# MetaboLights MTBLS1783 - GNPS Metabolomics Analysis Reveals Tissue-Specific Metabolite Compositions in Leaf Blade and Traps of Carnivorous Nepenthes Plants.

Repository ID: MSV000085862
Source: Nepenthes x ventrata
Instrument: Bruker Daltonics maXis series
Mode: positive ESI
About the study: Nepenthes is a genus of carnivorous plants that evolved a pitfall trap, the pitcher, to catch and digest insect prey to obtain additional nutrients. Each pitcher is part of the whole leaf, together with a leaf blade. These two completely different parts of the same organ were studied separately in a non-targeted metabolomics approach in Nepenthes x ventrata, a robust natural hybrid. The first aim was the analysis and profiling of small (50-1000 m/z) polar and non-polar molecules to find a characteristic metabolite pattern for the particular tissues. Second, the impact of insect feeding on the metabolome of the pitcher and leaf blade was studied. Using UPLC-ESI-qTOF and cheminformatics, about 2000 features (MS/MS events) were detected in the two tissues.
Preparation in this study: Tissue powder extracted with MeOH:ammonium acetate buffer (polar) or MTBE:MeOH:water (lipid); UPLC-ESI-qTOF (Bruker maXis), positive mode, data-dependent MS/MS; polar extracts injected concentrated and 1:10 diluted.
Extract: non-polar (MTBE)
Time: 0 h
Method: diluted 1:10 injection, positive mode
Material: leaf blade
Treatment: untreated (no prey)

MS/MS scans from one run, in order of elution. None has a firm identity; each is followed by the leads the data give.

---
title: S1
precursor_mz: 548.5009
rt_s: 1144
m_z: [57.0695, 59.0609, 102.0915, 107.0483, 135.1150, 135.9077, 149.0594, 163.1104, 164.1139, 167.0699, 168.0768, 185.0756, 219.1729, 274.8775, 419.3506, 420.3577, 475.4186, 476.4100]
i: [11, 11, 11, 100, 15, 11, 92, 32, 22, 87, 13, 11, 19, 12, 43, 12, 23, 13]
annotation: ["C4H9+", null, null, "C7H7O+", null, null, "C9H9O2+", null, null, "C9H11O3+", "C9H12O3+•", null, "C15H23O+", null, "C27H47O3+", "C27H48O3+•", null, "C30H54NO3+"]
Assignment: [M+NH4]+ of C35H62O3; a weak lead is Irganox 1076, CCCCCCCCCCCCCCCCCCOC(=O)CCc1cc(C(C)(C)C)c(O)c(C(C)(C)C)c1 or something close to it. Class: Fatty Acyls.
Possible structures for C35H62O3 [M+NH4]+ (probability): Irganox 1076, CCCCCCCCCCCCCCCCCCOC(=O)CCc1cc(C(C)(C)C)c(O)c(C(C)(C)C)c1: 70%; octadecyl 3-(2,3-ditert-butyl-4-hydroxyphenyl)propanoate, CCCCCCCCCCCCCCCCCCOC(=O)CCc1ccc(O)c(C(C)(C)C)c1C(C)(C)C: 5%; other: 25%

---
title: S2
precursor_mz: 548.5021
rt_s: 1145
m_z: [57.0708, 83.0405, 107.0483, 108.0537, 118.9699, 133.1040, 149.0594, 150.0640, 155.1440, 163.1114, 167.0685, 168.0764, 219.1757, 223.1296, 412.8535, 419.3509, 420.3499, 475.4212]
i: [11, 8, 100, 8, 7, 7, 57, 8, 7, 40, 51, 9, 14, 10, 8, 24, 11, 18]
annotation: [null, null, "C7H7O+", null, null, null, "C9H9O2+", null, null, "C11H15O+", null, null, null, null, null, "C27H47O3+", null, null]
Assignment: [M+NH4]+ of C35H62O3; a weak lead is Irganox 1076, CCCCCCCCCCCCCCCCCCOC(=O)CCc1cc(C(C)(C)C)c(O)c(C(C)(C)C)c1 or something close to it. Class: Fatty Acyls. A better scan would help confirm this.
Possible structures for C35H62O3 [M+NH4]+ (probability): Irganox 1076, CCCCCCCCCCCCCCCCCCOC(=O)CCc1cc(C(C)(C)C)c(O)c(C(C)(C)C)c1: 68%; octadecyl 3-(2,3-ditert-butyl-4-hydroxyphenyl)propanoate, CCCCCCCCCCCCCCCCCCOC(=O)CCc1ccc(O)c(C(C)(C)C)c1C(C)(C)C: 5%; other: 27%

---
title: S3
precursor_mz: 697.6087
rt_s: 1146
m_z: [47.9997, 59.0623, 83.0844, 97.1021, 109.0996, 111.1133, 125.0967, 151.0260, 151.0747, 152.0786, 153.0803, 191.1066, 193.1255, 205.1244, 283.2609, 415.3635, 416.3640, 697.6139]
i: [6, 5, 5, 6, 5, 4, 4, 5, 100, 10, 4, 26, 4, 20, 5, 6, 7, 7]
annotation: [null, null, "C6H11+", null, null, null, "C8H13O+", null, "C9H11O2+", null, null, "C12H15O2+", null, null, null, null, null, "precursor"]
Assignment: Best ion formula, uncertain: C46H81O4+.

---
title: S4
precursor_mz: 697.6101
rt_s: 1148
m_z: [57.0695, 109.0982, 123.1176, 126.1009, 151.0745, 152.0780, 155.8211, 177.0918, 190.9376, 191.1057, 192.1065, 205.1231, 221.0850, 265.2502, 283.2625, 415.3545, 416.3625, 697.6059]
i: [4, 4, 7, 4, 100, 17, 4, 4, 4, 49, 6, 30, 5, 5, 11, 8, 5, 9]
annotation: ["C4H9+", null, null, null, "C9H11O2+", null, null, null, null, "C12H15O2+", null, null, null, null, "C18H35O2+", "C28H47O2+", null, "precursor"]
Assignment: Best ion formula, uncertain: C46H81O4+.

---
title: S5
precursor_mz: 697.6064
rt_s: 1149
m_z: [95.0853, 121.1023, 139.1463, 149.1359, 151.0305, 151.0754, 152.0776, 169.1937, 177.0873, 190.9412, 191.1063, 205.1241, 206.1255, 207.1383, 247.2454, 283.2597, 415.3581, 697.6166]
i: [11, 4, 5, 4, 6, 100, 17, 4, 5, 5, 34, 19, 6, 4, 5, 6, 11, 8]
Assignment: Fragments with one fitting formula: 151.0754 C9H11O2+, 95.0853 C7H11+. Formula: undetermined. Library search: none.

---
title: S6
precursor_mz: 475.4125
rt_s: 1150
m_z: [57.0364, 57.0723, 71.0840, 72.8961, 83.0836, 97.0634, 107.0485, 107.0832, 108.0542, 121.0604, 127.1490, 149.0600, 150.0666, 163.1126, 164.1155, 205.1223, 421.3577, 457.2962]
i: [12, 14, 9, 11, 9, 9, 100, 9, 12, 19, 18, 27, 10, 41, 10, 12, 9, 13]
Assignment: Best ion formula, uncertain: C31H55O3+.

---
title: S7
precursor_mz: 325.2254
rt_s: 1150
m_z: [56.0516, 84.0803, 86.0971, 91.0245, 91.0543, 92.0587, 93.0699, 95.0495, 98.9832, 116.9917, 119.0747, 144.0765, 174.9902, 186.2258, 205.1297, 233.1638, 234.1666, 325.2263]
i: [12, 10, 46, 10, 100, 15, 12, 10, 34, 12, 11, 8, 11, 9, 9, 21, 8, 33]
annotation: [null, "C5H10N+", "C5H12N+", null, "C7H7+ benzyl/tropylium", null, "C7H9+ (piece *Cc1ccccc1)", "C6H7O+", null, null, null, null, null, null, null, "C14H21N2O+", null, "precursor"]
Assignment: Likely Denatonium, CC[N+](CC)(CC(=O)Nc1c(C)cccc1C)Cc1ccccc1 (C21H29N2O, [M]+). Class: Carboxylic acids and derivatives. A better scan would help confirm this.
Possible structures for C21H29N2O [M]+ (probability): Denatonium, CC[N+](CC)(CC(=O)Nc1c(C)cccc1C)Cc1ccccc1: 84%; other: 16%

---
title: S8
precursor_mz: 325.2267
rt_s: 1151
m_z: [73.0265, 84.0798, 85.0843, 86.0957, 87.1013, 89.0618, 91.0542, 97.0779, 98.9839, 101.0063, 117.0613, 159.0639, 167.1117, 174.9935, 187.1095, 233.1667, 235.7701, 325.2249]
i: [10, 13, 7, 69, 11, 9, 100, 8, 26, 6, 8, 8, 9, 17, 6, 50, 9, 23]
annotation: [null, "C5H10N+", null, "C5H12N+", null, null, "C7H7+", null, null, null, null, null, null, null, null, null, null, "precursor"]
Assignment: Best ion formula, uncertain: C21H29N2O+. A better scan would help confirm this.

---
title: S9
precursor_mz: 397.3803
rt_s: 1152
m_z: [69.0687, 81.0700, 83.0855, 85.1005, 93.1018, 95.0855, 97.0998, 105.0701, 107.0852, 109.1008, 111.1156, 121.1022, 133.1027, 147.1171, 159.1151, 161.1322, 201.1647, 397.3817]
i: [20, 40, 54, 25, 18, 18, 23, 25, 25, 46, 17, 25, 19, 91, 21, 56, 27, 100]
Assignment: Ion formula C29H49+; adduct and structure open.

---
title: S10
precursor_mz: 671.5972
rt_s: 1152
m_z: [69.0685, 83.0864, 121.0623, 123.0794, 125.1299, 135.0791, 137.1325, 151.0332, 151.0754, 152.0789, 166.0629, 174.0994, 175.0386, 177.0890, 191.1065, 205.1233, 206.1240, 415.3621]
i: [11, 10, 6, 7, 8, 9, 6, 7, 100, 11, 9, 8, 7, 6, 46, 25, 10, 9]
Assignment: Fragments with one fitting formula: 151.0754 C9H11O2+, 137.1325 C10H17+. Formula: undetermined. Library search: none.

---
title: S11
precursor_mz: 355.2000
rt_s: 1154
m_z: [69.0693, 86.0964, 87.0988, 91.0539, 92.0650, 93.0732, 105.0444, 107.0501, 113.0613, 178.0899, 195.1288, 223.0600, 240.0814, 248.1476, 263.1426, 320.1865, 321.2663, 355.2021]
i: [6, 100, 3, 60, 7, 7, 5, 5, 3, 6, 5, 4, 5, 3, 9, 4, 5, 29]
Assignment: Ranked ion formulas (unconfirmed): C21H27N2O3+ (score 0.65, explains 52%). Top candidate: [M+H]+ of C21H26N2O3. Under C21H27N2O3+: assigned ions: 263.1426 C19H19O+, 105.0444 C6H5N2+, 91.0539 C7H7+, 86.0964 C5H12N+, 69.0693 C5H9+. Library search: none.

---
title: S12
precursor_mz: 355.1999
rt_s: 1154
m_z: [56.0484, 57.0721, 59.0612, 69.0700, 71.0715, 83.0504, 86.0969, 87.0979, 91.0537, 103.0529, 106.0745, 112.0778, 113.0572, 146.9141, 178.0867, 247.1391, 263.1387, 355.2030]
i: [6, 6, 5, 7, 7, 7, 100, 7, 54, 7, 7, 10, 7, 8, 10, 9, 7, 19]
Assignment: Fragments with one fitting formula: 91.0537 C7H7+, 86.0969 C5H12N+, 69.0700 C5H9+. Commonly read as 91.0537 (benzyl or tropylium), 86.0969 (leucine or isoleucine immonium), though other structures fit. Ranked ion formulas (unconfirmed): C21H27N2O3+ (score 0.46, explains 47%). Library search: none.

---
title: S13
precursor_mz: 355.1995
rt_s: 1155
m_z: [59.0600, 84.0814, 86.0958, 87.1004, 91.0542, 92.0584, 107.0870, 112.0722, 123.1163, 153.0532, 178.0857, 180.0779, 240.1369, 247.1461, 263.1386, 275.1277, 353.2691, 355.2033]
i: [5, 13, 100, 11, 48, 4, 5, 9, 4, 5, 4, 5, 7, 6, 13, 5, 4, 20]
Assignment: Ranked ion formulas (unconfirmed): C21H27N2O3+ (score 0.58, explains 59%). Top candidate: [M+H]+ of C21H26N2O3. Under C21H27N2O3+: fragment formulas: 263.1386 C14H19N2O3+, 240.1369 C16H18NO+, 178.0857 C10H12NO2+, 123.1163 C9H15+, 91.0542 C7H7+, 86.0958 C5H12N+, 84.0814 C5H10N+, 59.0600 C2H7N2+. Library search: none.

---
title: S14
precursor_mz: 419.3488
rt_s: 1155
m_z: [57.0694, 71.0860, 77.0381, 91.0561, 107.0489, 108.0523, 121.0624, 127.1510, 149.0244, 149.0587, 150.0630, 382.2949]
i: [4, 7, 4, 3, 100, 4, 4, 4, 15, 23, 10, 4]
annotation: ["C4H9+", "C5H11+", "C6H5+", null, "C7H7O+", null, null, null, null, "C9H9O2+", null, null]
Assignment: Likely formula C27H46O3 ([M+H]+, ion C27H47O3+). A better scan would help confirm this.
Possible structures for C27H46O3 [M+H]+ (probability): octadecyl 3-(4-hydroxyphenyl)propanoate, CCCCCCCCCCCCCCCCCCOC(=O)CCc1ccc(O)cc1: 30%; 3-(4-octadecoxyphenyl)propanoic acid, CCCCCCCCCCCCCCCCCCOc1ccc(CCC(=O)O)cc1: 3%; other: 67%

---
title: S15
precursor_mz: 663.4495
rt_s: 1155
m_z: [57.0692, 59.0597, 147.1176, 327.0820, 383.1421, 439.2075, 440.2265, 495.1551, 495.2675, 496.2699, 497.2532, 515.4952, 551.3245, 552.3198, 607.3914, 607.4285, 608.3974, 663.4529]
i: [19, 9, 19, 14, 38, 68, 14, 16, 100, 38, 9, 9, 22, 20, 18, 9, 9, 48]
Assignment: Ion formula C42H64O4P+; adduct and structure open.
